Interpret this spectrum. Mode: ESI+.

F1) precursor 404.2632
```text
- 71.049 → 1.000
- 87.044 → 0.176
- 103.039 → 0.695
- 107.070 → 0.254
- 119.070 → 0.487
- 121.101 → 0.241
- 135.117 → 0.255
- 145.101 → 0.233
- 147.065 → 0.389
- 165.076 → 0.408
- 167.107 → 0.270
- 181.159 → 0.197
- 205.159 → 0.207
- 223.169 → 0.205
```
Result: Candidate ion formulas, none certain: C20H38NO7+ 0.83. Top candidate: [M+NH4]+ of C20H34O7. Assuming C20H38NO7+: fragment formulas: 223.169 C14H23O2+, 205.159 C14H21O+, 181.159 C12H21O+, 167.107 C10H15O2+, 165.076 C6H13O5+, 147.065 C6H11O4+, 145.101 C11H13+, 135.117 C10H15+, 121.101 C9H13+, 119.070 C5H11O3+, 107.070 C4H11O3+, 103.039 C4H7O3+, 87.044 C4H7O2+, 71.049 C4H7O+. Eluted at 17.7 min.

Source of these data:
Acquired on: Q Exactive HF
Material: river surface water
Setting: river, Luxembourg monitoring
Extract: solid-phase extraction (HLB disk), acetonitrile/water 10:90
Method: LC-HRMS Q Exactive HF, positive mode
Data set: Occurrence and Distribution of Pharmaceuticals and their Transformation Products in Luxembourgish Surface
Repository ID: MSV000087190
